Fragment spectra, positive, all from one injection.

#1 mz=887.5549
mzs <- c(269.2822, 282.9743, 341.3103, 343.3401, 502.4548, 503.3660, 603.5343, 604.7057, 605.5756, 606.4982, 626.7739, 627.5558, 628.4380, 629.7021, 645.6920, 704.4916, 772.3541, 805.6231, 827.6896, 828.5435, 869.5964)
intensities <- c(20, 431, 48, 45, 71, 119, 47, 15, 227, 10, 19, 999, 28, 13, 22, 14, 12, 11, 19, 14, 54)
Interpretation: C45H85NaO13P+; most likely C45H85O13P as [M+Na]+. No structure assigned. Likely class: Glycerophospholipids. This scan alone may not settle the call. RT = 3538 s.
Peak formulas, by exact mass: 503.3660: C29H52NaO5+

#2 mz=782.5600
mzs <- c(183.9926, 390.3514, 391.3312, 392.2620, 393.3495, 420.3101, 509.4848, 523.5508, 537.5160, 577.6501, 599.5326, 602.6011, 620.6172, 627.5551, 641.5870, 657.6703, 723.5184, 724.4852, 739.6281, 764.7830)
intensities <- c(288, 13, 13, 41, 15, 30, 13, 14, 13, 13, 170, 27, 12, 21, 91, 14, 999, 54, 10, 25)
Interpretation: Tentative composition C42H82NNaO8P+. This scan alone may not settle the call. RT = 3547 s

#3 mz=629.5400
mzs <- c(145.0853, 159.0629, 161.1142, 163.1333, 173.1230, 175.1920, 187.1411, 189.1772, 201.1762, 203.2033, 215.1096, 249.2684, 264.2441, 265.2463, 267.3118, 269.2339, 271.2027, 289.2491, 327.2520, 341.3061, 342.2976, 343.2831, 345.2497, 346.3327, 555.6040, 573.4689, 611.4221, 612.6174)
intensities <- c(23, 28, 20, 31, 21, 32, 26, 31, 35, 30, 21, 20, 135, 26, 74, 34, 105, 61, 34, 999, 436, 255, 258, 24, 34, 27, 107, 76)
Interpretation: Formula candidates: C36H73N2O6+ 0.39. RT = 3548 s

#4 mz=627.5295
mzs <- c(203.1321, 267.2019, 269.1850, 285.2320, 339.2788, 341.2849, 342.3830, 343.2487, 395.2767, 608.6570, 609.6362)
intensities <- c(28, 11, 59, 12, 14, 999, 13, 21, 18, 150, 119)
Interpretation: Tentative composition C41H71O4+. This scan alone may not settle the call. RT = 3554 s

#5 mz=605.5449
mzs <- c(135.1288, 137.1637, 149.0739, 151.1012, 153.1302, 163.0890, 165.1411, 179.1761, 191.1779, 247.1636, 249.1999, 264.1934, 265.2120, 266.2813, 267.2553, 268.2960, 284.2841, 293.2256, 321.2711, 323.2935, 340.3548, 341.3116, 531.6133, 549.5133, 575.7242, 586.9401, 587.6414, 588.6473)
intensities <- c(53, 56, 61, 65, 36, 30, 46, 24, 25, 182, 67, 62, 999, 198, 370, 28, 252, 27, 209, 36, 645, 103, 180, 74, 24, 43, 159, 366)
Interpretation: Ion formula C39H73O4+; adduct and structure open. This scan alone may not settle the call. RT = 3555 s

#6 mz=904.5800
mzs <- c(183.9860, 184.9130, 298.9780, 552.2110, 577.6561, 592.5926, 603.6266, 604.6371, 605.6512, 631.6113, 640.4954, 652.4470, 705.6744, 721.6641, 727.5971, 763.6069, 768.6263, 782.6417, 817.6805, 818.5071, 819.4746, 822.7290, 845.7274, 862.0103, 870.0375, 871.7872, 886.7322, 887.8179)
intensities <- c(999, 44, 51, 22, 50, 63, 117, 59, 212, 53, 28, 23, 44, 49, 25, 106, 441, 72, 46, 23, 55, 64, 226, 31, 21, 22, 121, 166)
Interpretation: Tentative composition C47H87NO13P+. This scan alone may not settle the call. RT = 3558 s.
Peak formulas, by exact mass: 768.6263: C45H86NO8+; 298.9780: C7H8O11P+

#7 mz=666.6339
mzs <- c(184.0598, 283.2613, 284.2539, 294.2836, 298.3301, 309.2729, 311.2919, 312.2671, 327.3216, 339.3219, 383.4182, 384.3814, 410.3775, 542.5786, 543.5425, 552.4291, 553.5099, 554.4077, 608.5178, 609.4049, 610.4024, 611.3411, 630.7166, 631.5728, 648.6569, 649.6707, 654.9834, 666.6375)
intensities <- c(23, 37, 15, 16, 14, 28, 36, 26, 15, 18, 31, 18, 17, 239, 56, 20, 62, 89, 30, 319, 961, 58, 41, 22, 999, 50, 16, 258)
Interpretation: Tentative composition C42H84NO4+. Much of the strong signal is not assigned to this ion. RT = 3563 s

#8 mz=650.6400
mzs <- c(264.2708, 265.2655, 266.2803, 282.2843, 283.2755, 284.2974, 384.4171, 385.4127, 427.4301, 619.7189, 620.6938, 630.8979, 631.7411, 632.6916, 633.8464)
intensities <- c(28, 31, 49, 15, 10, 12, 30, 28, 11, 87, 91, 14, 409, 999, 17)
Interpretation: Ion formula C42H84NO3+; adduct and structure open. This scan alone may not settle the call. Much of the strong signal is not assigned to this ion. RT = 3565 s

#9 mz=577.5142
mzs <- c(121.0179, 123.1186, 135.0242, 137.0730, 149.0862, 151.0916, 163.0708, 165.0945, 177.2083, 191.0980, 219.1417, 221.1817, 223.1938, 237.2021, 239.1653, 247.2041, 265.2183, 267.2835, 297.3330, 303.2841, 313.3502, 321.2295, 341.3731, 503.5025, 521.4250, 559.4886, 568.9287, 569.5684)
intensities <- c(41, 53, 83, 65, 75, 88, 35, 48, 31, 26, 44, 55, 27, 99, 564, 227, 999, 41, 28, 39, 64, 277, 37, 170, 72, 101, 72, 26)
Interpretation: Tentative composition C37H69O4+. This scan alone may not settle the call. RT = 3566 s

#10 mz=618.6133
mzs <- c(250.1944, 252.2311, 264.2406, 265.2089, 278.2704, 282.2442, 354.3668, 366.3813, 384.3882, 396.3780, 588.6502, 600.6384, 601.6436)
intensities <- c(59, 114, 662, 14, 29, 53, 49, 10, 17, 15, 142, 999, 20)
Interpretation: Ion formula C41H80NO2+; adduct and structure open. This scan alone may not settle the call. Much of the strong signal is not assigned to this ion. RT = 3575 s

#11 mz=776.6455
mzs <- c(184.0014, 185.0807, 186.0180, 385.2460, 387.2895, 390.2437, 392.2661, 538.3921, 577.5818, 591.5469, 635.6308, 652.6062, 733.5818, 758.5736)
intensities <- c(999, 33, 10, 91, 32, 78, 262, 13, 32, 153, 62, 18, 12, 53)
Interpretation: Tentative composition C44H91NO7P+. This scan alone may not settle the call. RT = 3593 s

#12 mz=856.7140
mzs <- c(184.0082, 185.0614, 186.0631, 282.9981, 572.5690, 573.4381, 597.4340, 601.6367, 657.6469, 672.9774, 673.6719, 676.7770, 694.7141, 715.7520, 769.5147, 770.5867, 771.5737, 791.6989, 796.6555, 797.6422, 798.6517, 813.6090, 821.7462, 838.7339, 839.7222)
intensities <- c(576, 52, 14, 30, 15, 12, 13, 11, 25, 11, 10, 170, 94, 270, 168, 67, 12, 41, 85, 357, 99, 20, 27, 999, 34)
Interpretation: Tentative composition C50H98NO9+. This scan alone may not settle the call. RT = 3594 s

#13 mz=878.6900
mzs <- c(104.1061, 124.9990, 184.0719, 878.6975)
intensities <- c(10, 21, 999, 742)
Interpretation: C52H97NO7P+; most likely C52H96NO7P as [M+H]+. No structure assigned. RT = 3595 s.
Peak formulas, by exact mass: 878.6975: C52H97NO7P+ (precursor); 184.0719: C5H15NO4P+

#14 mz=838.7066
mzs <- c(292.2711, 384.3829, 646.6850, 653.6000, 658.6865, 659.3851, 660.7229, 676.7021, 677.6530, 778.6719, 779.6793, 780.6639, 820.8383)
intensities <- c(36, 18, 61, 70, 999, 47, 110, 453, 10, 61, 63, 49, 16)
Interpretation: Ion formula C50H96NO8+; adduct and structure open. This scan alone may not settle the call. RT = 3597 s

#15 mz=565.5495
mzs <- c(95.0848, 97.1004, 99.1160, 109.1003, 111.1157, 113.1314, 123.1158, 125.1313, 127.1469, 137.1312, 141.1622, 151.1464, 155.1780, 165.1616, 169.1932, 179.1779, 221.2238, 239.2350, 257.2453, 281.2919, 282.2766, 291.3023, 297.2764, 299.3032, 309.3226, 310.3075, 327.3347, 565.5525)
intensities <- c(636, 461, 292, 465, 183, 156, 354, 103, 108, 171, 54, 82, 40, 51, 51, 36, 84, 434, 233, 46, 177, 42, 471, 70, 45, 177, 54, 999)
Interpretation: Formula candidates: C37H73O3+ 0.53. If right, neutral C37H72O3, [M+H]+. Assuming C37H73O3+: fragment formulas: 297.2764 C19H37O2+, 291.3023 C21H39+, 257.2453 C16H33O2+, 239.2350 C16H31O+, 221.2238 C16H29+, 179.1779 C13H23+, 169.1932 C12H25+, 165.1616 C12H21+, 155.1780 C11H23+, 151.1464 C11H19+, 141.1622 C10H21+, 137.1312 C10H17+, 127.1469 C9H19+, 125.1313 C9H17+, 123.1158 C9H15+, 113.1314 C8H17+, 111.1157 C8H15+, 109.1003 C8H13+, 99.1160 C7H15+, 97.1004 C7H13+, 95.0848 C7H11+. RT = 3602 s

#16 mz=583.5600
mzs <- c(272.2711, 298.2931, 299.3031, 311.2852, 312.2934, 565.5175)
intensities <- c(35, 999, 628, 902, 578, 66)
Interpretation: Tentative composition C37H75O4+. This scan alone may not settle the call. RT = 3608 s

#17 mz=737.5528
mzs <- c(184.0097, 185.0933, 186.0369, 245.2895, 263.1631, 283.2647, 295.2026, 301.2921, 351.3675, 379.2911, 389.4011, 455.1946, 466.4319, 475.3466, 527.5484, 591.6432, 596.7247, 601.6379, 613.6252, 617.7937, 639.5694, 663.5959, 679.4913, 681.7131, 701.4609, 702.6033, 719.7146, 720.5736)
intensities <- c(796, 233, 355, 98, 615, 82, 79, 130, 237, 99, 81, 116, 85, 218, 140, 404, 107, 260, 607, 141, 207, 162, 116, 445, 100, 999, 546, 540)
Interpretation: Tentative composition C42H78N2O6P+. This scan alone may not settle the call. Much of the strong signal is not assigned to this ion. RT = 3609 s

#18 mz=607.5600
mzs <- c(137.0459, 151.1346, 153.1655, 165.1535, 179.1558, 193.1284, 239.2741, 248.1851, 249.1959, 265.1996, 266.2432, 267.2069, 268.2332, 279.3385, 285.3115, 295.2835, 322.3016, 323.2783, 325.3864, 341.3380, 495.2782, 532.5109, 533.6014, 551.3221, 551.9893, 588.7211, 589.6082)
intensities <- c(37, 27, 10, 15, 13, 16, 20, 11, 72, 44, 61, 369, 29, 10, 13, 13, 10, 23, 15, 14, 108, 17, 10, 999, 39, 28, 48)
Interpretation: Ion formula C39H75O4+; adduct and structure open. This scan alone may not settle the call. RT = 3616 s

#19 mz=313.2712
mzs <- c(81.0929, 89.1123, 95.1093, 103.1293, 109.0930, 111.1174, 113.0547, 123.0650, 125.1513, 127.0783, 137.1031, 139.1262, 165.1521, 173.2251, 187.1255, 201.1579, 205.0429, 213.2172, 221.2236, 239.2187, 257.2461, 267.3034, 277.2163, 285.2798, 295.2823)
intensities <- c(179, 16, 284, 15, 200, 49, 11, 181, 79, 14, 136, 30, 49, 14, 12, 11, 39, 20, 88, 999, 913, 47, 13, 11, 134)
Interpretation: Tentative composition C19H37O3+. This scan alone may not settle the call. Much of the strong signal is not assigned to this ion. RT = 3621 s

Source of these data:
Organism or sample type: Homo sapiens
MS platform: LTQ Orbitrap Velos
Preparation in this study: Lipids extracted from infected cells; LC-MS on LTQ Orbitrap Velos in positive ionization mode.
Sample metadata: material: cells; treatment: icSARS-CoV delta ORF6 mutant infection; time: 72 h post-infection; dose: MOI 5; method: lipidomics, positive ionization, LTQ Orbitrap Velos; strain: 2B4
Dataset: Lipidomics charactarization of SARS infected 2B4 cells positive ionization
Keywords: proteomics
Accession: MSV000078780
